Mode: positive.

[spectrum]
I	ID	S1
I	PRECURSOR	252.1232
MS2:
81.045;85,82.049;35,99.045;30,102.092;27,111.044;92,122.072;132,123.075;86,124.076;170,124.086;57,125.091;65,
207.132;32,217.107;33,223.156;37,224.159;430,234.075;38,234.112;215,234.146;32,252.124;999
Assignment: Ion formula C13H18NO4+; adduct and structure open. This scan alone may not settle the call. Elutes at 1.4 min.

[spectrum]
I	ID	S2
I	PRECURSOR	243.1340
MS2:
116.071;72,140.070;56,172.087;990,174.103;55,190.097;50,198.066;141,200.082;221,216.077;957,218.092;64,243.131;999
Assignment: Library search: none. Formula: undetermined. Low-mass fragments fit 174.103 C10H12N3+, 172.087 C10H10N3+, 140.070 C7H10NO2+, 116.071 C5H10NO2+. Elutes at 1.5 min.

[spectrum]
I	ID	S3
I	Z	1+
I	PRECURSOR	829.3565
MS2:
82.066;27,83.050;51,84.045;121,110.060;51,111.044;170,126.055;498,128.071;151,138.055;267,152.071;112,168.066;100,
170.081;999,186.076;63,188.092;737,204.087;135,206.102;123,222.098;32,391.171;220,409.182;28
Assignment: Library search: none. Formula: undetermined. Low-mass fragments fit 170.081 C8H12NO3+, 168.066 C8H10NO3+, 152.071 C8H10NO2+, 138.055 C7H8NO2+, 128.071 C6H10NO2+, 126.055 C6H8NO2+, 111.044 C6H7O2+, 110.060 C6H8NO+. Elutes at 1.2 min.

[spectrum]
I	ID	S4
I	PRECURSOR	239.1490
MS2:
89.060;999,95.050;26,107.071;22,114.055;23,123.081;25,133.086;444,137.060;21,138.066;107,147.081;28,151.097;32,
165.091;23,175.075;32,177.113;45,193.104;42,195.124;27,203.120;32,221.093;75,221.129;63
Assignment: Likely pentaethylene glycol, OCCOCCOCCOCCOCCO (C10H22O6, [M+H]+). Class: Organooxygen compounds. Elutes at 2.1 min.
Structure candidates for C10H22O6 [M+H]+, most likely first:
pentaethylene glycol, OCCOCCOCCOCCOCCO 0.81
none of these 0.19
Annotated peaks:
m/z 89.060 C4H9O2+ from *CCOCCO
m/z 177.113 C8H17O4+ from *CCOCCOCCOCCO

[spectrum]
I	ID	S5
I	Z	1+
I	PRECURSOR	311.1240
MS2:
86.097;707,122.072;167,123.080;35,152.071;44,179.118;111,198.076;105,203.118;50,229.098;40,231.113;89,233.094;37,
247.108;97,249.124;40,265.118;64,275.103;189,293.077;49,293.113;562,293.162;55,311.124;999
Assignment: Likely formula C14H18N2O6 ([M+H]+, ion C14H19N2O6+). Elutes at 1.2 min.
Structure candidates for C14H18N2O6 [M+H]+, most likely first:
O=C(O)CCCCN=CC=C1C=C(C(=O)O)NC(C(=O)O)C1 0.15
none of these 0.85
Annotated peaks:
m/z 86.097 C5H12N+
m/z 152.071 C8H10NO2+
m/z 179.118 C10H15N2O+
m/z 198.076 C9H12NO4+
m/z 203.118 C12H15N2O+
m/z 229.098 C13H13N2O2+ loss of CH6O4
m/z 231.113 C13H15N2O2+ loss of CH4O4
m/z 247.108 C13H15N2O3+ loss of CH2O2 + H2O
m/z 249.124 C13H17N2O3+ loss of CH2O3
m/z 265.118 C13H17N2O4+ loss of CH2O2
m/z 275.103 C14H15N2O4+ loss of 2 H2O
m/z 293.113 C14H17N2O5+ loss of H2O
m/z 311.124 C14H19N2O6+ precursor

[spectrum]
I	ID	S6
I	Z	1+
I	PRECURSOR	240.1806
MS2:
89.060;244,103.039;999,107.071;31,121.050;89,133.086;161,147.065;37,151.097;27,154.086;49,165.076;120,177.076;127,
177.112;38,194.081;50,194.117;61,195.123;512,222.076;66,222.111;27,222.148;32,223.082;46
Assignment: Likely formula C10H22O5 ([M+NH4]+, ion C10H26NO5+). Elutes at 1.6 min.
Annotated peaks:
m/z 89.060 C4H9O2+
m/z 103.039 C4H7O3+
m/z 121.050 C4H9O4+
m/z 195.123 C8H19O5+ loss of C2H7N

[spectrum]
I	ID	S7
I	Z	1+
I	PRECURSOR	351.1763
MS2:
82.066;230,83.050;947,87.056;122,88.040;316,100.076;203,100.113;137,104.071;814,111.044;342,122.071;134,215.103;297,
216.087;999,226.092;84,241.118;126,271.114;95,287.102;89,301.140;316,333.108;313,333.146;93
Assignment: Best ion formula, uncertain: C14H27N2O8+. Another ion of the same compound would help confirm this. Elutes at 1.2 min.
Annotated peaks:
m/z 82.066 C5H8N+
m/z 83.050 C5H7O+
m/z 87.056 C3H7N2O+
m/z 88.040 C3H6NO2+
m/z 100.076 C5H10NO+
m/z 100.113 C6H14N+
m/z 104.071 C4H10NO2+
m/z 111.044 C6H7O2+
m/z 215.103 C9H15N2O4+
m/z 216.087 C9H14NO5+
m/z 226.092 C7H16NO7+
m/z 241.118 C11H17N2O4+
m/z 271.114 C8H19N2O8+ loss of C6H8
m/z 301.140 C13H21N2O6+ loss of CH6O2

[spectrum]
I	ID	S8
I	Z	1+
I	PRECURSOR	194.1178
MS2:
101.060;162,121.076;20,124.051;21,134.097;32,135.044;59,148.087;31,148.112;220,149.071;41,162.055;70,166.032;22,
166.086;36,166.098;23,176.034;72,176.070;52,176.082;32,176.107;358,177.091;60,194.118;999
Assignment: Likely formula C11H15NO2 ([M+H]+, ion C11H16NO2+). Elutes at 2.1 min.
Annotated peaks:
m/z 101.060 C5H9O2+ loss of C6H7N
m/z 134.097 C9H12N+ loss of C2H4O2
m/z 135.044 C8H7O2+ loss of C3H9N
m/z 148.112 C10H14N+ loss of CH2O2
m/z 166.086 C9H12NO2+ loss of C2H4
m/z 176.107 C11H14NO+ loss of H2O
m/z 177.091 C11H13O2+ loss of NH3
m/z 194.118 C11H16NO2+ precursor

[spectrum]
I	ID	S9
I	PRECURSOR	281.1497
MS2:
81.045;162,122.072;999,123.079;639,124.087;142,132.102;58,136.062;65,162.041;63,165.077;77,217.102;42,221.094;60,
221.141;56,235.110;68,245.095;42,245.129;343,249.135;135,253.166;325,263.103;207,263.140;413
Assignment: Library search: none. Formula: undetermined. Precursor loses H2O to 263.140, 2 H2O to 245.129. Low-mass fragments fit 136.062 C5H6N5+, 132.102 C6H14NO2+, 124.087 C6H10N3+, 122.072 C6H8N3+. Elutes at 1.9 min.

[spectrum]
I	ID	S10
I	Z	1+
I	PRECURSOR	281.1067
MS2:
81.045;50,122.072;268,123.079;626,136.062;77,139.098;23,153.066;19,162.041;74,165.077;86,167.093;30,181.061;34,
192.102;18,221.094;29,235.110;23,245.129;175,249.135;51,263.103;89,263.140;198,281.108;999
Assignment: Best ion formula, uncertain: C12H17N4O2S+. Elutes at 2.1 min.
Structure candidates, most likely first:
Cc1ncc(Cn2c(C)c(CCO)sc2=O)c(N)n1 as [M+H]+ 0.37
Cc1ncc(C[n+]2csc(C(O)CO)c2C)c(N)n1 as [M]+ 0.09
none of these 0.54
Annotated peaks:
m/z 81.045 C4H5N2+
m/z 122.072 C6H8N3+
m/z 165.077 C7H9N4O+
m/z 167.093 C7H11N4O+
m/z 249.135 C12H17N4O2+ loss of S
m/z 281.108 C12H17N4O2S+ precursor

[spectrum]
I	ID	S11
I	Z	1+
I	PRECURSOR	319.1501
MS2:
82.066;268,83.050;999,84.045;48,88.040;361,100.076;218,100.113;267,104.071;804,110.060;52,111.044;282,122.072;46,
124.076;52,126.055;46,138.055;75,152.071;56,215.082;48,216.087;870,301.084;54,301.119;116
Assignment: Best ion formula, uncertain: C13H23N2O7+. Elutes at 1.2 min.
Annotated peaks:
m/z 82.066 C5H8N+
m/z 83.050 C5H7O+
m/z 84.045 C4H6NO+
m/z 88.040 C3H6NO2+
m/z 100.076 C5H10NO+
m/z 100.113 C6H14N+
m/z 104.071 C4H10NO2+
m/z 110.060 C6H8NO+
m/z 111.044 C6H7O2+
m/z 124.076 C7H10NO+
m/z 126.055 C6H8NO2+
m/z 138.055 C7H8NO2+
m/z 152.071 C8H10NO2+
m/z 215.082 C12H11N2O2+
m/z 216.087 C9H14NO5+

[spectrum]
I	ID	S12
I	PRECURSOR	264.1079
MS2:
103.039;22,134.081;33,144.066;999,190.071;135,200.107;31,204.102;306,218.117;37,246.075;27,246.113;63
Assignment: Likely formula C10H17NO7 ([M+H]+, ion C10H18NO7+). Elutes at 1.3 min.
Structure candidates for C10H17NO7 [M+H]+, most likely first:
CC(O)C(NC(CCCC(=O)O)C(=O)O)C(=O)O 0.10
2-acetamido-5-(2,3-dihydroxypropoxy)-5-oxopentanoic acid, CC(=O)NC(CCC(=O)OCC(O)CO)C(=O)O 0.08
none of these 0.82
Annotated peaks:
m/z 144.066 C6H10NO3+
m/z 190.071 C7H12NO5+ loss of C3H6O2

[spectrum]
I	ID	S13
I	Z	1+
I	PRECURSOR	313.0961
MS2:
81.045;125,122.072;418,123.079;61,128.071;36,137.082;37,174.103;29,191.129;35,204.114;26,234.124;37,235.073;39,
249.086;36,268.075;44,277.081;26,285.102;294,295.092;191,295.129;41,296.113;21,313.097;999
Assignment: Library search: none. Formula: undetermined. Precursor loses CO to 285.102, CH3NO to 268.075. Low-mass fragments fit 174.103 C10H12N3+, 137.082 C6H9N4+, 128.071 C6H10NO2+, 122.072 C6H8N3+. Elutes at 1.7 min.

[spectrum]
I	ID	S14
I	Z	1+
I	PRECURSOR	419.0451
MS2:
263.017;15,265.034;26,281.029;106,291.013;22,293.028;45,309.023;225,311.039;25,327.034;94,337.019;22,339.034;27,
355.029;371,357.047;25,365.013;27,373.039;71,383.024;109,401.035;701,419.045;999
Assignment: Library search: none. Tentative formulas, best first: C19H17O7P2+ (score 0.53, explains 92%); C15H20BrN2O7+ (score 0.46, explains 95%). Under C19H17O7P2+: fragment formulas: 401.035 C19H15O6P2+, 383.024 C19H13O5P2+, 373.039 C18H15O5P2+, 355.029 C18H13O4P2+, 327.034 C17H13O3P2+. Precursor loses H2O to 401.035, 2 H2O to 383.024, CH2O2 to 373.039, CH2O2 + H2O to 355.029. Elutes at 2.2 min.

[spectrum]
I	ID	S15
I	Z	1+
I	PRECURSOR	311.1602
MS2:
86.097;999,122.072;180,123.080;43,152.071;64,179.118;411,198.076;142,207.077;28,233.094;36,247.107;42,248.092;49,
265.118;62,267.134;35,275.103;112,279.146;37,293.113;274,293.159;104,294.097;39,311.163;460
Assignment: Likely formula C15H22N2O5 ([M+H]+, ion C15H23N2O5+). Class: Carboxylic acids and derivatives. This scan alone may not settle the call. Elutes at 1.4 min.
Structure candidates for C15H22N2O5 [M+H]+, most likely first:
CC(C)CC(N)C(=O)NC(Cc1ccc(O)c(O)c1)C(=O)O 0.11
CCC(C)C(N)C(=O)NC(Cc1ccc(O)c(O)c1)C(=O)O (in silico) 0.04
none of these 0.85
Annotated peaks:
m/z 86.097 C5H12N+
m/z 152.071 C8H10NO2+
m/z 179.118 C10H15N2O+
m/z 198.076 C9H12NO4+
m/z 247.107 C13H15N2O3+ loss of C2H8O2
m/z 248.092 C13H14NO4+ loss of C2H9NO
m/z 265.118 C13H17N2O4+ loss of C2H6O
m/z 311.163 C15H23N2O5+ precursor

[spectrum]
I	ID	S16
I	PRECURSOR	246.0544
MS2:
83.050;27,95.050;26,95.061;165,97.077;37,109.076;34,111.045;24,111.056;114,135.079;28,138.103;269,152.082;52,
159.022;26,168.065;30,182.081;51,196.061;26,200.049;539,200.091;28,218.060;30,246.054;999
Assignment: Best ion formula, uncertain: C8H12N3O4S+. This scan alone may not settle the call. Elutes at 1.4 min.
Annotated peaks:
m/z 83.050 C5H7O+
m/z 95.050 C6H7O+
m/z 95.061 C5H7N2+
m/z 97.077 C5H9N2+
m/z 109.076 C6H9N2+
m/z 111.045 C6H7O2+
m/z 111.056 C5H7N2O+
m/z 138.103 C7H12N3+
m/z 152.082 C7H10N3O+ loss of CH2O3S
m/z 159.022 C5H7N2O2S+ loss of C3H5NO2
m/z 168.065 C8H10NO3+ loss of H2N2OS
m/z 200.049 C7H10N3O2S+ loss of CH2O2
m/z 218.060 C7H12N3O3S+ loss of CO
m/z 246.054 C8H12N3O4S+ precursor

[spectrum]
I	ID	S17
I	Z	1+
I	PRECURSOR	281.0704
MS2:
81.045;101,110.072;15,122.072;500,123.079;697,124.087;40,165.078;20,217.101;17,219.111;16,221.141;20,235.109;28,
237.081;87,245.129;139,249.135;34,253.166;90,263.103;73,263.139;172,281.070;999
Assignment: Best ion formula, uncertain: C11H13N4O3S+. Elutes at 1.7 min.
Annotated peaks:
m/z 81.045 C4H5N2+
m/z 122.072 C6H8N3+
m/z 124.087 C6H10N3+
m/z 237.081 C10H13N4OS+ loss of CO2
m/z 281.070 C11H13N4O3S+ precursor

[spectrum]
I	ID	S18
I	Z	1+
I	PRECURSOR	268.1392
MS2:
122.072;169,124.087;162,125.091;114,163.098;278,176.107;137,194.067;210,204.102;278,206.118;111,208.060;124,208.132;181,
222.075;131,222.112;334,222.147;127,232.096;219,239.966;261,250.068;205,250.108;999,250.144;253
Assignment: Best ion formula, uncertain: C10H22NO7+. This spectrum alone may not be enough to confirm it. Elutes at 1.9 min.

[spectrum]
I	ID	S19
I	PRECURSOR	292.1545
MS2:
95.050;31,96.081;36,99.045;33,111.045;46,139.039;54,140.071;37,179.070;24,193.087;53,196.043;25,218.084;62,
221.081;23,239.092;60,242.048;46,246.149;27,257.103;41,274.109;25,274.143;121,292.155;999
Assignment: Ion formula C16H22NO4+; adduct and structure open. Elutes at 2.1 min.
Annotated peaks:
m/z 95.050 C6H7O+
m/z 96.081 C6H10N+
m/z 99.045 C5H7O2+
m/z 111.045 C6H7O2+
m/z 139.039 C7H7O3+
m/z 140.071 C7H10NO2+
m/z 179.070 C10H11O3+
m/z 193.087 C11H13O3+ loss of C5H9NO
m/z 221.081 C12H13O4+ loss of C4H9N
m/z 246.149 C15H20NO2+ loss of CH2O2
m/z 292.155 C16H22NO4+ precursor

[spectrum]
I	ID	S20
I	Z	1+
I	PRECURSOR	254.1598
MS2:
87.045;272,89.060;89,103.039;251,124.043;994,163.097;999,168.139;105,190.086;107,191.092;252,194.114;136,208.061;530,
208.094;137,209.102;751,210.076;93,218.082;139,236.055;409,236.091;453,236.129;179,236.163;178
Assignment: Likely formula C10H20O6 ([M+NH4]+, ion C10H24NO6+). Elutes at 1.7 min.

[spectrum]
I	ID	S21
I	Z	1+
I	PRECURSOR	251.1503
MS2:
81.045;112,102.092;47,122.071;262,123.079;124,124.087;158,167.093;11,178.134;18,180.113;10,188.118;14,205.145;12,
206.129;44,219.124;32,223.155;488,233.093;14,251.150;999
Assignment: Likely formula C12H18N4O2 ([M+H]+, ion C12H19N4O2+). Class: Diazines. Elutes at 1.7 min.
Structure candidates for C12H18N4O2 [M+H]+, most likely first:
CC(=CCCO)N(C=O)Cc1cnc(C)nc1N 0.30
CCC(=O)C(C)N(C=O)Cc1cnc(C)nc1N (in silico) 0.06
none of these 0.64
Annotated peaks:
m/z 81.045 C4H5N2+
m/z 102.092 C5H12NO+
m/z 122.071 C6H8N3+
m/z 124.087 C6H10N3+
m/z 206.129 C11H16N3O+ loss of CH3NO
m/z 219.124 C11H15N4O+ loss of CH4O
m/z 223.155 C11H19N4O+ loss of CO
m/z 251.150 C12H19N4O2+ precursor

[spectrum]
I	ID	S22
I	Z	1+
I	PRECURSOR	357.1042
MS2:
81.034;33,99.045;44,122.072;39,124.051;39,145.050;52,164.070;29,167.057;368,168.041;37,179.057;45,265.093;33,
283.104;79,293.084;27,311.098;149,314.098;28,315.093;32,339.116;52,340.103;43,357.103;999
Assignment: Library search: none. Tentative formulas, best first: C13H17N4O8+ (score 0.76, explains 76%). If right, neutral C13H16N4O8, [M+H]+. Under C13H17N4O8+: main product ions: 314.098 C12H16N3O7+, 311.098 C12H15N4O6+, 283.104 C11H15N4O5+, 265.093 C11H13N4O4+, 179.057 C7H7N4O2+, 168.041 C6H6N3O3+, 167.057 C6H7N4O2+, 164.070 C9H10NO2+, 145.050 C6H9O4+, 124.051 C5H6N3O+, 122.072 C6H8N3+, 99.045 C5H7O2+, 81.034 C5H5O+. Precursor loses CH2O2 to 311.098, C2H2O3 to 283.104. Elutes at 1.7 min.

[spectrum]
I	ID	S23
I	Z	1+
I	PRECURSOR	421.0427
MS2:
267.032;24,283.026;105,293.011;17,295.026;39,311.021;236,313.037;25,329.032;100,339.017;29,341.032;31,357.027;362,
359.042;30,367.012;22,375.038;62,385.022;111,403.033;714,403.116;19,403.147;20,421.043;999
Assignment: Probably not a sample metabolite as such: iron adduct ion, FeC14H21O11+. Elutes at 2.2 min.

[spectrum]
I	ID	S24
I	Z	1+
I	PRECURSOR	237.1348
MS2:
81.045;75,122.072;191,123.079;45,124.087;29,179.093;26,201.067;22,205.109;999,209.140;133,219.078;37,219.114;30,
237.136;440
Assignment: Likely formula C11H16N4O2 ([M+H]+, ion C11H17N4O2+). This scan alone may not settle the call. Elutes at 1.3 min.
Structure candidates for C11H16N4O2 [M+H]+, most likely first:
CC(=O)C(C)N(C=O)Cc1cnc(C)nc1N (in silico) 0.13
CC(=CCO)N(C=O)Cc1cnc(C)nc1N (in silico) 0.04
none of these 0.83
Annotated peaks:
m/z 81.045 C4H5N2+
m/z 122.072 C6H8N3+
m/z 205.109 C10H13N4O+ loss of CH4O
m/z 209.140 C10H17N4O+ loss of CO
m/z 237.136 C11H17N4O2+ precursor

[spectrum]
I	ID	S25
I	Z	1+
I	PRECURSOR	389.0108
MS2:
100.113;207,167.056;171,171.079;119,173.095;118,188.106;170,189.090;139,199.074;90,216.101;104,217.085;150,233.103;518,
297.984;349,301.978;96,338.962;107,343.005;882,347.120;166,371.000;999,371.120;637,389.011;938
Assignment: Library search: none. Formula: undetermined. Precursor loses H2O to 371.000, CH2O2 to 343.005. Low-mass fragments fit 167.056 C6H7N4O2+, 100.113 C6H14N+. Elutes at 1.3 min.

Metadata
Organism listed for the study: Bacillariophyta
Mass spectrometer: Q Exactive
Preparation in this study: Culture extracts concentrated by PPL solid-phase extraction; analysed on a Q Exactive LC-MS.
Extract: PPL solid-phase extraction
Project: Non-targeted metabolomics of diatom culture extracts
Tags: Diatom, Exometabolome, Environmental Metabolomics
Repository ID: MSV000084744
